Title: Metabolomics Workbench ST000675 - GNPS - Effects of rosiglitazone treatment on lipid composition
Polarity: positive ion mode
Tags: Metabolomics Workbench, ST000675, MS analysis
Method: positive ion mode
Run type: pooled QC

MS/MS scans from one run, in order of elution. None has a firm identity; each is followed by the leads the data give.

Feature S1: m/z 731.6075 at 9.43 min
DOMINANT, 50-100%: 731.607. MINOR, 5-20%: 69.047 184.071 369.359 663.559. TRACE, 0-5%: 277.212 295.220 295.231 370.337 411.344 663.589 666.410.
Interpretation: Ion formula probably C41H84N2O6P+.

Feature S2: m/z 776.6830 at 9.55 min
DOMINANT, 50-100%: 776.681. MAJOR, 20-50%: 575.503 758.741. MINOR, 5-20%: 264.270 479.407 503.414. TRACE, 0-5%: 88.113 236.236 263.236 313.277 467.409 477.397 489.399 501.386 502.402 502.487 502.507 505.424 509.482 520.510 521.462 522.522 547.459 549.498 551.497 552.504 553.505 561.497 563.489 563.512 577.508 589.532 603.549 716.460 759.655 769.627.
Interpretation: Peaks explained: 575.503 C37H67O4+, 503.414 C32H55O4+, 479.407 C30H55O4+, 264.270 C18H34N+. Ion C48H90NO6+, likely [M+NH4]+ of C48H86O6; structure open.

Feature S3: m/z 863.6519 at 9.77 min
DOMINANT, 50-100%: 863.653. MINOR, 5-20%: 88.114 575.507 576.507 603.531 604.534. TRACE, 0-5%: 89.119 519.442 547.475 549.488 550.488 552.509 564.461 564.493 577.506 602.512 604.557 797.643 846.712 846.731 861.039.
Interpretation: Ion formula probably C53H92KO6+.

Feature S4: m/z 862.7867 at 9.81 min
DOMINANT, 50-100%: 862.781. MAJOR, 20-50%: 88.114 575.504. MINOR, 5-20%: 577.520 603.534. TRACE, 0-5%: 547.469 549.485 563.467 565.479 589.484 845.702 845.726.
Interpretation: Main product ions: 603.534 C39H71O4+, 577.520 C37H69O4+, 575.504 C37H67O4+, 549.485 C35H65O4+, 547.469 C35H63O4+. Ion formula C54H104NO6+; adduct and structure open.

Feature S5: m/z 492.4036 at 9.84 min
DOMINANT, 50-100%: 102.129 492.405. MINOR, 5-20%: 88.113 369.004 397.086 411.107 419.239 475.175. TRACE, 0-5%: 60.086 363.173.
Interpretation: Low-mass fragments fit 102.129 C6H16N+, 88.113 C5H14N+. Ranked ion formulas (unconfirmed): C30H54NO4+ (38% of fragment height).

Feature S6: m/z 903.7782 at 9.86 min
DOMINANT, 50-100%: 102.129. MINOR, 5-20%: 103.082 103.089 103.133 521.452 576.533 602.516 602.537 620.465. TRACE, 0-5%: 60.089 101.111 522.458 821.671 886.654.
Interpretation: Ion formula probably C55H103N2O7+. This ion alone may not settle the call.

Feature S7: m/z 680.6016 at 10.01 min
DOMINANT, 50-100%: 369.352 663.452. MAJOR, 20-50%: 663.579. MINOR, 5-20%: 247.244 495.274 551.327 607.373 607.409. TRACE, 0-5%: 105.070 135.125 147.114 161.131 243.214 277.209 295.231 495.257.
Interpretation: Precursor loses NH3 to 663.579. [M+NH4]+ of C45H74O3; a weak lead is CCCc1oc(CCCCCCCCC(=O)OC2CCC3(C)C(=CCC4C3CCC3(C)C(C(C)CCCC(C)C)CCC43)C2)c(C)c1C or something close to it. Class: Steroids and steroid derivatives. This scan alone may not settle the call.

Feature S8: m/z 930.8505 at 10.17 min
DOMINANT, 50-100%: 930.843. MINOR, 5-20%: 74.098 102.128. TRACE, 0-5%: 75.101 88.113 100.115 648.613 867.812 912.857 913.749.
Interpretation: Ion formula probably C59H112NO6+. This scan alone may not settle the call.

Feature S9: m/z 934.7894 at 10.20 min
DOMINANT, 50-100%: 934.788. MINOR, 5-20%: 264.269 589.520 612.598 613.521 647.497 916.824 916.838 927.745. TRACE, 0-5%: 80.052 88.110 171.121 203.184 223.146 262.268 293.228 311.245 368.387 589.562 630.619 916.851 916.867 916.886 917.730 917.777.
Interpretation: Main product ions: 613.521 C40H69O4+, 612.598 C38H78NO4+, 589.520 C38H69O4+. Ion formula C60H104NO6+; adduct and structure open.

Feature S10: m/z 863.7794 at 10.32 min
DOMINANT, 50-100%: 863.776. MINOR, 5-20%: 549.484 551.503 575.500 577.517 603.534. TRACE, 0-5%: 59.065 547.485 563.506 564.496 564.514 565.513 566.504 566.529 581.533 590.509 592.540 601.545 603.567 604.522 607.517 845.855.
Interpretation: Ion formula probably C53H103N2O6+. This ion alone may not settle the call.

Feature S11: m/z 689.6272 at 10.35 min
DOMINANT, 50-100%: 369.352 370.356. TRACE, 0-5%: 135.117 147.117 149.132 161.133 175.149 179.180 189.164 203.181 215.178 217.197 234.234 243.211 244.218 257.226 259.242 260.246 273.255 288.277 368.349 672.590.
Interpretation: Ion formula probably C48H81O2+.

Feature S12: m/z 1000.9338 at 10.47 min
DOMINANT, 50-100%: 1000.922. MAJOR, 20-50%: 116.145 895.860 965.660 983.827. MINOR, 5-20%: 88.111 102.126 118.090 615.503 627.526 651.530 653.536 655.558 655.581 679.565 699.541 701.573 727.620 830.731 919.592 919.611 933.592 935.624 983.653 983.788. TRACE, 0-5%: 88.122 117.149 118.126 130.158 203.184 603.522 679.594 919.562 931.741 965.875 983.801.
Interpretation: Low-mass fragments fit 130.158 C8H20N+, 116.145 C7H18N+, 88.111 C5H14N+.

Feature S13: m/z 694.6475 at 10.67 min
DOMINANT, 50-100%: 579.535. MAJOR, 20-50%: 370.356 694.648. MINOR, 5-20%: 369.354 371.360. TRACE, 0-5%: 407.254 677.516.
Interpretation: Ion formula probably C47H84NO2+.

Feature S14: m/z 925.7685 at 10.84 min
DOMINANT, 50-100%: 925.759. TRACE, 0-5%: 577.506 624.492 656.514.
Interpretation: Ion formula probably C57H106KO6+.

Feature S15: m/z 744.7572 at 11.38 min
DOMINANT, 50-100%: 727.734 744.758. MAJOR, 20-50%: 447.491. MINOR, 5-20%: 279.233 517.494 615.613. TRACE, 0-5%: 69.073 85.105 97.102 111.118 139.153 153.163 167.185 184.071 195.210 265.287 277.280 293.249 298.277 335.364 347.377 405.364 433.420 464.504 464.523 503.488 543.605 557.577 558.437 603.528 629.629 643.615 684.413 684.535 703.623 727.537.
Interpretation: Precursor loses NH3 to 727.734. Peaks explained: 727.734 C50H95O2+, 447.491 C32H63+. Ion C50H98NO2+, likely [M+NH4]+ of C50H94O2; structure open.
Chance of each structure for C50H94O2 [M+NH4]+: dotriacontyl (9Z,12Z,15Z)-octadeca-9,12,15-trienoate, CCC=CCC=CCC=CCCCCCCCC(=O)OCCCCCCCCCCCCCCCCCCCCCCCCCCCCCCCC 28% | CCC=CCC=CCC=CCCCCCCCC(=O)OCCCCCCCCCCCCCCCCCCCCCCCCCCCCC(C)CC 8% | CCC=CCC=CCC=CCCCCCCCC(=O)OCCCCCCCCCCCCCCCCCCCCCCCCCCCCCC(C)C 7% | something else 57%

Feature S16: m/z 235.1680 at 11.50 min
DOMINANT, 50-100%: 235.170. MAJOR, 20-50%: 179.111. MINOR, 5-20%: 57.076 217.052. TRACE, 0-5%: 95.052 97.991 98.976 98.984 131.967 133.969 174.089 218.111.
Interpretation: Ion formula probably C15H23O2+. This scan alone may not settle the call.
